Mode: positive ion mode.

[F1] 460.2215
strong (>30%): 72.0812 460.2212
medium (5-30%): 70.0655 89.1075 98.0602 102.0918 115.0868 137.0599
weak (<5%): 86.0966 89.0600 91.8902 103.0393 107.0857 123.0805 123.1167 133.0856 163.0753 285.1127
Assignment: Best ion formula, uncertain: C25H31N3NaO4+. A better scan would help confirm this. It comes off at 2.7 min.
Peak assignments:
460.2212: C25H31N3NaO4+ (precursor)
285.1127: C17H17O4+
163.0753: C10H11O2+
137.0599: C8H9O2+
123.1167: C9H15+
123.0805: C8H11O+
115.0868: C5H11N2O+
107.0857: C8H11+
103.0393: C4H7O3+
102.0918: C5H12NO+
98.0602: C5H8NO+
89.1075: C4H13N2+
86.0966: C5H12N+
72.0812: C4H10N+
70.0655: C4H8N+

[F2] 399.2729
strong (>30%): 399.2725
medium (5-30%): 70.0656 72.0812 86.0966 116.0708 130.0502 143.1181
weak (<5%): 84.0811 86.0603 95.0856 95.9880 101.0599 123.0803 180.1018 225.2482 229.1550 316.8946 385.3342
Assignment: Fragments with one fitting formula: 143.1181 C7H15N2O+, 130.0502 C5H8NO3+, 123.0803 C8H11O+, 116.0708 C5H10NO2+, 101.0599 C5H9O2+, 95.0856 C7H11+, 86.0966 C5H12N+, 86.0603 C4H8NO+, 84.0811 C5H10N+, 72.0812 C4H10N+, 70.0656 C4H8N+. Possible markers: 86.0966 (leucine or isoleucine immonium), 84.0811 (lysine or pipecolate immonium), 70.0656 (proline immonium). Formula: undetermined. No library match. It comes off at 2.7 min.

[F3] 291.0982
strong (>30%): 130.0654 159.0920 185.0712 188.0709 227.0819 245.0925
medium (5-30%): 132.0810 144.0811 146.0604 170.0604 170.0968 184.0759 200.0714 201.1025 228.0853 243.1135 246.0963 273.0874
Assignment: [M+H]+ of C14H14N2O5; best candidate, uncertain: Malonyltryptophan, O=C(O)CC(=O)NC(Cc1c[nH]c2ccccc12)C(=O)O. Likely class: Carboxylic acids and derivatives. It comes off at 2.7 min.
Ranked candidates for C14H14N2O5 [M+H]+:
Malonyltryptophan, O=C(O)CC(=O)NC(Cc1c[nH]c2ccccc12)C(=O)O, p=0.65
not listed, p=0.35
Peak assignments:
273.0874: C14H13N2O4+
245.0925: C13H13N2O3+
227.0819: C13H11N2O2+
201.1025: C12H13N2O+
200.0714: C12H10NO2+
188.0709: C11H10NO2+
185.0712: C11H9N2O+
184.0759: C12H10NO+
170.0968: C12H12N+
170.0604: C11H8NO+
159.0920: C10H11N2+
146.0604: C9H8NO+
144.0811: C10H10N+
132.0810: C9H10N+
130.0654: C9H8N+

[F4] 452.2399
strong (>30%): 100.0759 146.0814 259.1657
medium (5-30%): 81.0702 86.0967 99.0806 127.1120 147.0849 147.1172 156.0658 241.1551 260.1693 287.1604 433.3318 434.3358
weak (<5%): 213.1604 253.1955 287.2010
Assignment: C22H34N3O7+; most likely C22H33N3O7 as [M+H]+. No structure assigned. Likely class: Carboxylic acids and derivatives. It comes off at 2.7 min.
Peak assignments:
287.1604: C13H23N2O5+
259.1657: C12H23N2O4+
241.1551: C12H21N2O3+
213.1604: C11H21N2O2+
156.0658: C7H10NO3+
147.1172: C11H15+
146.0814: C6H12NO3+
127.1120: C8H15O+
100.0759: C5H10NO+
99.0806: C6H11O+
86.0967: C5H12N+
81.0702: C6H9+

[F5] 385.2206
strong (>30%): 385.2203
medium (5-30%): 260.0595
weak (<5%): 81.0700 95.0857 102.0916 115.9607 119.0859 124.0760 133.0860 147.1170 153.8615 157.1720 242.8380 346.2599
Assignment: Best ion formula, uncertain: C18H34NaO7+. Another ion of the same compound would help confirm this. It comes off at 2.7 min.

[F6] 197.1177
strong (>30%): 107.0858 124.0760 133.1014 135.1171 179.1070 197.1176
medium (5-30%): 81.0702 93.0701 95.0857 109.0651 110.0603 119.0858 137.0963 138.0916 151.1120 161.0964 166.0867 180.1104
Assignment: [M+H]+ of C11H16O3, probably Loliolide, CC1(C)CC(O)CC2(C)OC(=O)C=C12. Likely class: Benzofurans. It comes off at 2.7 min.
Ranked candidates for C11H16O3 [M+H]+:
Loliolide, CC1(C)CC(O)CC2(C)OC(=O)C=C12, p=0.81
not listed, p=0.19
Peak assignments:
197.1176: C11H17O3+ (precursor)
179.1070: C11H15O2+
161.0964: C11H13O+
151.1120: C10H15O+
137.0963: C9H13O+
135.1171: C10H15+
133.1014: C10H13+
119.0858: C9H11+
109.0651: C7H9O+
107.0858: C8H11+
95.0857: C7H11+
93.0701: C7H9+
81.0702: C6H9+

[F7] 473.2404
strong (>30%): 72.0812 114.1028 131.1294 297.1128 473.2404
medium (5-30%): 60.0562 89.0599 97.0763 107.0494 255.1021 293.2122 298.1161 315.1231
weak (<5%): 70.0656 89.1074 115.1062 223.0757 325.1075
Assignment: C24H33N4O6+; most likely C24H32N4O6 as [M+H]+. No structure assigned. A better scan would help confirm this. It comes off at 2.7 min.
Peak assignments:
473.2404: C24H33N4O6+ (precursor)
315.1231: C18H19O5+
297.1128: C18H17O4+
293.2122: C18H29O3+
255.1021: C16H15O3+
223.0757: C15H11O2+
131.1294: C5H15N4+
114.1028: C5H12N3+
107.0494: C7H7O+
97.0763: C5H9N2+
89.1074: C4H13N2+
72.0812: C4H10N+
70.0656: C4H8N+

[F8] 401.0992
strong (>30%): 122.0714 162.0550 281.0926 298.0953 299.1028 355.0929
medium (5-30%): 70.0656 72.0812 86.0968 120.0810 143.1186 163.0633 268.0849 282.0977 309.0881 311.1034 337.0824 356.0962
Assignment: Precursor loses CH2O2 to 355.0929, CH2O2 + H2O to 337.0824. Formula candidates: C19H17N2O8+ 0.81. Top candidate: [M+H]+ of C19H16N2O8. If C19H17N2O8+: assigned ions: 355.0929 C18H15N2O6+, 337.0824 C18H13N2O5+, 311.1034 C17H15N2O4+, 309.0881 C17H13N2O4+, 299.1028 C16H15N2O4+, 281.0926 C16H13N2O3+, 162.0550 C9H8NO2+, 120.0810 C8H10N+, 70.0656 C4H8N+. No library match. It comes off at 2.8 min.

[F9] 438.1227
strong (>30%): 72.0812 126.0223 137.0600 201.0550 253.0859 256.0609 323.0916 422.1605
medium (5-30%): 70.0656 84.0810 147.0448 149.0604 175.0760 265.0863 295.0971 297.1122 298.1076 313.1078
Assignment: Formula candidates: C20H24NO8S+ 0.79. If C20H24NO8S+: fragments: 323.0916 C19H15O5+, 313.1078 C18H17O5+, 298.1076 C17H16NO4+, 297.1122 C18H17O4+, 295.0971 C18H15O4+, 265.0863 C17H13O3+, 256.0609 C14H10NO4+, 253.0859 C16H13O3+, 201.0550 C12H9O3+, 175.0760 C11H11O2+, 149.0604 C9H9O2+, 147.0448 C9H7O2+, 137.0600 C8H9O2+. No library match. It comes off at 2.8 min.

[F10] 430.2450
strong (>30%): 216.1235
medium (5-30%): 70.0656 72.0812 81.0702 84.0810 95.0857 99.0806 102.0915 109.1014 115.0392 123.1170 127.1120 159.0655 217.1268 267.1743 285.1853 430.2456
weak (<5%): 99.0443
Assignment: Best ion formula, uncertain: C21H36NO8+. It comes off at 2.8 min.
Ranked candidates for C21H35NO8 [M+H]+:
CC1(C)CC(OC(=O)CCCC(=O)O)CC(C)(C)N1CCOC(=O)CCCC(=O)O (in silico), p=0.14
not listed, p=0.86
Peak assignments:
430.2456: C21H36NO8+ (precursor)
285.1853: C19H25O2+
267.1743: C19H23O+
216.1235: C10H18NO4+
159.0655: C7H11O4+
127.1120: C8H15O+
123.1170: C9H15+
115.0392: C5H7O3+
109.1014: C8H13+
102.0915: C5H12NO+
99.0806: C6H11O+
99.0443: C5H7O2+
95.0857: C7H11+
84.0810: C5H10N+
81.0702: C6H9+
72.0812: C4H10N+
70.0656: C4H8N+

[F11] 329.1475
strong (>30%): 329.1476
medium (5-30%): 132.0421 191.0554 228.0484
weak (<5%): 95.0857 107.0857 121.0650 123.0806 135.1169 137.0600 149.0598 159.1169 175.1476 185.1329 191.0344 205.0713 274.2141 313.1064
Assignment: Best ion formula, uncertain: C16H22N2NaO4+. It comes off at 2.8 min.
Peak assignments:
329.1476: C16H22N2NaO4+ (precursor)
205.0713: C9H12NNaO3+•
191.0554: C8H10NNaO3+•
191.0344: C10H7O4+
185.1329: C14H17+
175.1476: C13H19+
159.1169: C12H15+
149.0598: C9H9O2+
137.0600: C8H9O2+
135.1169: C10H15+
132.0421: C6H7NNaO+
123.0806: C8H11O+
121.0650: C8H9O+
107.0857: C8H11+
95.0857: C7H11+

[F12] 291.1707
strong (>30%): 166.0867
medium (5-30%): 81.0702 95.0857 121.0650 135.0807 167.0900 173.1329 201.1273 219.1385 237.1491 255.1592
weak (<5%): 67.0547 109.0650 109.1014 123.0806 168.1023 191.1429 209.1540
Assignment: Best ion formula, uncertain: C16H23N2O3+. It comes off at 2.8 min.
Peak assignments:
237.1491: C14H21O3+
219.1385: C14H19O2+
209.1540: C13H21O2+
201.1273: C14H17O+
191.1429: C13H19O+
173.1329: C13H17+
168.1023: C9H14NO2+
166.0867: C9H12NO2+
135.0807: C9H11O+
123.0806: C8H11O+
121.0650: C8H9O+
95.0857: C7H11+
81.0702: C6H9+
67.0547: C5H7+

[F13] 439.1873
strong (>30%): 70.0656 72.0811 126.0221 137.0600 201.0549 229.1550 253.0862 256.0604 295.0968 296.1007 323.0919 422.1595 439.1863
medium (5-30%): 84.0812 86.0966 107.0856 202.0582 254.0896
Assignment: Best ion formula, uncertain: C24H27N2O6+. A better scan would help confirm this. It comes off at 2.8 min.
Peak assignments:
439.1863: C24H27N2O6+ (precursor)
422.1595: C24H24NO6+
323.0919: C19H15O5+
296.1007: C13H16N2O6+•
295.0968: C18H15O4+
256.0604: C14H10NO4+
254.0896: C11H14N2O5+•
253.0862: C16H13O3+
201.0549: C12H9O3+
137.0600: C8H9O2+
107.0856: C8H11+
86.0966: C5H12N+
84.0812: C5H10N+
72.0811: C4H10N+
70.0656: C4H8N+

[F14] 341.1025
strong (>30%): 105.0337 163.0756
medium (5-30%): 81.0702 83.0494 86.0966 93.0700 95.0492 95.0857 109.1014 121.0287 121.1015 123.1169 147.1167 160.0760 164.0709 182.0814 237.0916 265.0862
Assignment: Fragments with one fitting formula: 123.1169 C9H15+, 121.1015 C9H13+, 109.1014 C8H13+, 95.0857 C7H11+, 95.0492 C6H7O+, 93.0700 C7H9+, 86.0966 C5H12N+, 83.0494 C5H7O+, 81.0702 C6H9+. Formula: undetermined. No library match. It comes off at 2.8 min.

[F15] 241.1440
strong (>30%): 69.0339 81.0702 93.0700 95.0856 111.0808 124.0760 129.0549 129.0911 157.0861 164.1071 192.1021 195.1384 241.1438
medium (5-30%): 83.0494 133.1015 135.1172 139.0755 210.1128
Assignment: C13H21O4+; most likely C13H20O4 as [M+H]+. No structure assigned. It comes off at 2.8 min.
Peak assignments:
241.1438: C13H21O4+ (precursor)
195.1384: C12H19O2+
157.0861: C8H13O3+
139.0755: C8H11O2+
135.1172: C10H15+
133.1015: C10H13+
129.0911: C7H13O2+
129.0549: C6H9O3+
111.0808: C7H11O+
95.0856: C7H11+
93.0700: C7H9+
83.0494: C5H7O+
81.0702: C6H9+
69.0339: C4H5O+

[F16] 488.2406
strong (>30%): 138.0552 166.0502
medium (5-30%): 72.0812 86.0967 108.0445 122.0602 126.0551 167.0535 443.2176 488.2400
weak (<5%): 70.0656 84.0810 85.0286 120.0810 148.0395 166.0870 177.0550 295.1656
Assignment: Fragments with one fitting formula: 138.0552 C7H8NO2+, 126.0551 C6H8NO2+, 122.0602 C7H8NO+, 108.0445 C6H6NO+, 86.0967 C5H12N+, 72.0812 C4H10N+. Formula candidates: C25H34N3O7+ 0.09. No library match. It comes off at 2.8 min.

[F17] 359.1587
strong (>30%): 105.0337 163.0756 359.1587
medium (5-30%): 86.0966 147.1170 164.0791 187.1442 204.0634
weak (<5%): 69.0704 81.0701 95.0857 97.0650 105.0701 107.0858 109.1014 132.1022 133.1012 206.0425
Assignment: C17H24N2NaO5+; most likely C17H24N2O5 as [M+Na]+. No structure assigned. Another ion of the same compound would help confirm this. It comes off at 2.8 min.
Peak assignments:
359.1587: C17H24N2NaO5+ (precursor)
204.0634: C9H11NNaO3+
187.1442: C9H19N2O2+
163.0756: C10H11O2+
147.1170: C11H15+
132.1022: C6H14NO2+
105.0337: C7H5O+
86.0966: C5H12N+

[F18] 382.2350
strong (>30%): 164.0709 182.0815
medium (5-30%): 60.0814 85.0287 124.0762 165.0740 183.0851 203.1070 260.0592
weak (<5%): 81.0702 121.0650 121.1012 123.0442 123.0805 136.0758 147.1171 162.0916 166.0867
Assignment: Fragments with one fitting formula: 124.0762 C7H10NO+, 85.0287 C4H5O2+, 60.0814 C3H10N+. Possible markers: 85.0287 (the acylcarnitine marker). Formula candidates: C19H32N3O5+ 0.19. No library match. It comes off at 2.8 min.

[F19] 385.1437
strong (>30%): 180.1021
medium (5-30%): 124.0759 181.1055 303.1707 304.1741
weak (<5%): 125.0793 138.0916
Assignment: Formula candidates: C17H25N2O6S+ 0.70. Top candidate: [M+H]+ of C17H24N2O6S. If C17H25N2O6S+: fragments: 303.1707 C17H23N2O3+, 180.1021 C10H14NO2+, 124.0759 C7H10NO+. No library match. It comes off at 2.8 min.

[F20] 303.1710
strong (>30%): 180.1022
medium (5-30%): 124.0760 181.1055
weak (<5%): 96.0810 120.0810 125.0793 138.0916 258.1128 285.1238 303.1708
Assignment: Best ion formula, uncertain: C17H23N2O3+. It comes off at 2.8 min.
Peak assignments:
303.1708: C17H23N2O3+ (precursor)
180.1022: C10H14NO2+
138.0916: C8H12NO+
124.0760: C7H10NO+

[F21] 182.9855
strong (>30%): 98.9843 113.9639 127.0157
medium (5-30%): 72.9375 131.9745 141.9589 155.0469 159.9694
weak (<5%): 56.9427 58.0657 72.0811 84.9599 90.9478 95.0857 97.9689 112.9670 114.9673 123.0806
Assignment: Likely inorganic or metal-containing ion. It comes off at 2.9 min.

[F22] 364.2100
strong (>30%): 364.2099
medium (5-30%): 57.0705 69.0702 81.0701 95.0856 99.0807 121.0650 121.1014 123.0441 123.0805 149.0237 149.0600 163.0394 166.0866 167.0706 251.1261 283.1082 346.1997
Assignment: C18H31NNaO5+; most likely C18H31NO5 as [M+Na]+. No structure assigned. A better scan would help confirm this. It comes off at 2.9 min.
Peak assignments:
364.2099: C18H31NNaO5+ (precursor)
346.1997: C18H29NNaO4+
251.1261: C12H20NaO4+
167.0706: C9H11O3+
166.0866: C9H12NO2+
163.0394: C9H7O3+
149.0600: C9H9O2+
149.0237: C8H5O3+
123.0805: C8H11O+
123.0441: C7H7O2+
121.1014: C9H13+
121.0650: C8H9O+
99.0807: C6H11O+
95.0856: C7H11+
81.0701: C6H9+
69.0702: C5H9+
57.0705: C4H9+

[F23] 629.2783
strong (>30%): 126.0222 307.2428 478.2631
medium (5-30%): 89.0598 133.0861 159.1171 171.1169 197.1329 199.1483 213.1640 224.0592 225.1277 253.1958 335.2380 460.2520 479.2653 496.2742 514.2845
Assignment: C26H49N2O11S2+; most likely C26H45NO11S2 as [M+NH4]+. No structure assigned. It comes off at 2.9 min.
Peak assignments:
253.1958: C19H25+
224.0592: C7H14NO5S+
213.1640: C16H21+
199.1483: C15H19+
197.1329: C15H17+
171.1169: C13H15+
159.1171: C12H15+
133.0861: C6H13O3+
126.0222: C2H8NO3S+
89.0598: C4H9O2+

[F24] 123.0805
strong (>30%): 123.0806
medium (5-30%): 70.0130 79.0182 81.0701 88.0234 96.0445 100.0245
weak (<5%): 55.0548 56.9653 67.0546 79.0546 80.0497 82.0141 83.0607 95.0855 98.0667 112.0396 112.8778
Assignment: C8H11O+; most likely C8H10O as [M+H]+. No structure assigned. It comes off at 2.9 min.

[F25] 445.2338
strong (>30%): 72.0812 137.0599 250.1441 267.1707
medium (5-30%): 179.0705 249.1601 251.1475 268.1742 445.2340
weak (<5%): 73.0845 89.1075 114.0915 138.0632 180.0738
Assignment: [M+H]+ of C24H32N2O6; best candidate, uncertain: JBIR-94, COc1cc(CCC(=O)NCCCCNC(=O)CCc2ccc(O)c(OC)c2)ccc1O. Likely class: Phenols. It comes off at 2.9 min.
Ranked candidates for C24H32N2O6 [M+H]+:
JBIR-94, COc1cc(CCC(=O)NCCCCNC(=O)CCc2ccc(O)c(OC)c2)ccc1O, p=0.70
not listed, p=0.30
Peak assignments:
445.2340: C24H33N2O6+ (precursor)
267.1707: C14H23N2O3+
250.1441: C14H20NO3+
249.1601: C14H21N2O2+
179.0705: C10H11O3+
137.0599: C8H9O2+
72.0812: C4H10N+

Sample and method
Organism or sample type: Mus musculus
Acquired on: Q Exactive
Preparation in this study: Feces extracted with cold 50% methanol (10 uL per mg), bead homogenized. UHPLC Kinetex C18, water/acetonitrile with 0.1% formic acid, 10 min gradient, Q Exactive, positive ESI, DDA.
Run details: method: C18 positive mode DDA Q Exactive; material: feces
Study: Maternal Infant Mouse Antibiotics
